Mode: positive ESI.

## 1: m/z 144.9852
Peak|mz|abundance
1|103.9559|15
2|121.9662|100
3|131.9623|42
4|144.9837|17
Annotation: Likely chromium adduct ion: CrC2H7NO3+. Confidence 0.86. tR 19.1 min.

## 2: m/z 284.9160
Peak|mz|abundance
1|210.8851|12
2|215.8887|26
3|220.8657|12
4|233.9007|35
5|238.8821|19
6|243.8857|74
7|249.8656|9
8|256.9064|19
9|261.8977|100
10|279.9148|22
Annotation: Likely inorganic or metal-containing ion. A better scan would help confirm this. Confidence 0.78. tR 19.1 min.

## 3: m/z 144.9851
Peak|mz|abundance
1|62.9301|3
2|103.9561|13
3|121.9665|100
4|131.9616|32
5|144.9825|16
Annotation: Likely chromium adduct ion: CrC2H7NO3+. Confidence 0.86. tR 19.1 min.

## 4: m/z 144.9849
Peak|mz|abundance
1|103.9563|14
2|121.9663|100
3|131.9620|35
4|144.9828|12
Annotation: Likely chromium adduct ion: CrC2H7NO3+. Confidence 0.86. tR 19.2 min.

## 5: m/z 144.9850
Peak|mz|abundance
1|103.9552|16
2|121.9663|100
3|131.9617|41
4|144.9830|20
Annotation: Likely chromium adduct ion: CrC2H7NO3+. Confidence 0.86. tR 19.2 min.

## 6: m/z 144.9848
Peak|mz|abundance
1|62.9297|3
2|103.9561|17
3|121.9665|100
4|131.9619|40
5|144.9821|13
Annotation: Likely chromium adduct ion: CrC2H7NO3+. A better scan would help confirm this. Confidence 0.84. tR 19.2 min.

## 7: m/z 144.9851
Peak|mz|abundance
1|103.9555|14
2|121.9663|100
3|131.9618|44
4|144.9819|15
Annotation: Likely chromium adduct ion: CrC2H7NO3+. Confidence 0.86. tR 19.2 min.

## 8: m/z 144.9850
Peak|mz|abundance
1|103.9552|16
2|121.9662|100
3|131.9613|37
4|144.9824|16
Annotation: Likely chromium adduct ion: CrC2H7NO3+. Confidence 0.86. tR 19.2 min.

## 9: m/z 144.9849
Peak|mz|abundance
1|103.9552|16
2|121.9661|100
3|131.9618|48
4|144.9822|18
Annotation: Likely chromium adduct ion: CrC2H7NO3+. Confidence 0.86. tR 19.2 min.

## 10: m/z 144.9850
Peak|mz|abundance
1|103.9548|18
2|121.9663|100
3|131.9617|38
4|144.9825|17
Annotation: Likely chromium adduct ion: CrC2H7NO3+. Confidence 0.86. tR 19.2 min.

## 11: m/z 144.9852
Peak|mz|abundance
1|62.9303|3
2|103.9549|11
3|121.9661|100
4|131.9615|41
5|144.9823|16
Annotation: Likely chromium adduct ion: CrC2H7NO3+. Confidence 0.86. tR 19.3 min.

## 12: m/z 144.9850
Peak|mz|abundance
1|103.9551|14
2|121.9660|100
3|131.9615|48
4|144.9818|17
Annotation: Likely chromium adduct ion: CrC2H7NO3+. Confidence 0.86. tR 19.3 min.

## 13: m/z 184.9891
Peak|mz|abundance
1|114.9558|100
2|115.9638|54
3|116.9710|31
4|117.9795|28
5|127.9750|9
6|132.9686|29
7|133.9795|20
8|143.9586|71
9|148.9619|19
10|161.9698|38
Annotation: Likely inorganic or metal-containing ion. Confidence 0.80. tR 19.3 min.

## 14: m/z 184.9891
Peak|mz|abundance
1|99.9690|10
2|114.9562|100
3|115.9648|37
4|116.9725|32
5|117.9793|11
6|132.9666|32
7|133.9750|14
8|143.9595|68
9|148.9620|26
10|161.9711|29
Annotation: Likely inorganic or metal-containing ion. Confidence 0.80. tR 19.3 min.

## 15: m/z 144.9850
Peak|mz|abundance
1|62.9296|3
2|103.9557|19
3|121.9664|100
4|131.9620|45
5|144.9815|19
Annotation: Likely chromium adduct ion: CrC2H7NO3+. Confidence 0.86. tR 19.4 min.

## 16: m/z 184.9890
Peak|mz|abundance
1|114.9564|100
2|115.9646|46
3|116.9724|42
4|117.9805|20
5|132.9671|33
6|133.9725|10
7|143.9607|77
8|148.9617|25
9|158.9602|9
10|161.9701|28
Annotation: Likely inorganic or metal-containing ion. Confidence 0.80. tR 19.4 min.

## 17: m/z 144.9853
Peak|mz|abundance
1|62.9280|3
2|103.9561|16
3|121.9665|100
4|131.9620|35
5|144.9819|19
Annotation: Likely chromium adduct ion: CrC2H7NO3+. Confidence 0.86. tR 19.4 min.

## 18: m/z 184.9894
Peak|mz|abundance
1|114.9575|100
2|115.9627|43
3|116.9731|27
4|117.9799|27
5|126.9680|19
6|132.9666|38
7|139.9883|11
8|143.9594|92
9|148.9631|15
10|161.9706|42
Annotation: Likely inorganic or metal-containing ion. Confidence 0.80. tR 19.4 min.

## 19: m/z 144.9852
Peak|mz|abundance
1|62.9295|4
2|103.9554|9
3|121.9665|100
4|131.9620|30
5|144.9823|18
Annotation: Likely chromium adduct ion: CrC2H7NO3+. Confidence 0.86. tR 19.4 min.

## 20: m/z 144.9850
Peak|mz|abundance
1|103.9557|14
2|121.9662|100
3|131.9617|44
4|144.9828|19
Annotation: Likely chromium adduct ion: CrC2H7NO3+. Confidence 0.86. tR 19.5 min.

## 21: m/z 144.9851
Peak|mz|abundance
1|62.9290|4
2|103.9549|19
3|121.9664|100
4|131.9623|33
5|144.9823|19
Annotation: Likely chromium adduct ion: CrC2H7NO3+. Confidence 0.86. tR 19.5 min.

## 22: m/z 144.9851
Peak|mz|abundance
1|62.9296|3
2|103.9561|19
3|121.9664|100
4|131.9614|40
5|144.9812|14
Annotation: Likely chromium adduct ion: CrC2H7NO3+. Confidence 0.86. tR 19.5 min.

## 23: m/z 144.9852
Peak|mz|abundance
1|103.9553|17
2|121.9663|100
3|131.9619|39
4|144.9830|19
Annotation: Likely chromium adduct ion: CrC2H7NO3+. Confidence 0.86. tR 19.5 min.

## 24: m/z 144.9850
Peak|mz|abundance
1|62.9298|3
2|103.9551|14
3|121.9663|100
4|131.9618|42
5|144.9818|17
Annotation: Likely chromium adduct ion: CrC2H7NO3+. Confidence 0.86. tR 19.5 min.

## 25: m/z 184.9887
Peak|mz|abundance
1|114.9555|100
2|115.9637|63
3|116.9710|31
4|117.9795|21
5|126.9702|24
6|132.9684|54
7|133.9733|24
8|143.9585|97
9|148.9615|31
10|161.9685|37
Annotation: Likely inorganic or metal-containing ion. Confidence 0.80. tR 19.5 min.

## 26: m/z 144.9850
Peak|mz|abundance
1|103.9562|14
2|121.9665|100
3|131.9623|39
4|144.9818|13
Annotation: Likely chromium adduct ion: CrC2H7NO3+. Confidence 0.86. tR 19.5 min.

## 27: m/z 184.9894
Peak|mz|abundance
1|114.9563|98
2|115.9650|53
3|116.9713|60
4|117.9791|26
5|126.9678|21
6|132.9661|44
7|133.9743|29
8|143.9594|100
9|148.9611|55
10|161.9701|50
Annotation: Likely inorganic or metal-containing ion. Confidence 0.80. tR 19.6 min.

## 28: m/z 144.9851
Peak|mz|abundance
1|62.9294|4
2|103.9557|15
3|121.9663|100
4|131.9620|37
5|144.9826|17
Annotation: Likely chromium adduct ion: CrC2H7NO3+. Confidence 0.86. tR 19.6 min.

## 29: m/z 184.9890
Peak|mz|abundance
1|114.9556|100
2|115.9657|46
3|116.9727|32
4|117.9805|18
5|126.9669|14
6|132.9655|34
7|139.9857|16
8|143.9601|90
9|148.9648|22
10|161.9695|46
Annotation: Likely inorganic or metal-containing ion. Confidence 0.80. tR 19.6 min.

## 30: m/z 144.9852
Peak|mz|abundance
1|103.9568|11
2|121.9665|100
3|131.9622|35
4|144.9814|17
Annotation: Likely chromium adduct ion: CrC2H7NO3+. Confidence 0.86. tR 19.6 min.

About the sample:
Mass spectrometer: Maxis II HD Bruker q-TOF
Sample metadata: method: filtering window 0.5 Da; material: NIH natural products library plate 15
Study: Filtering window from 0.5 to 10 Da - NIH natural products plate 15
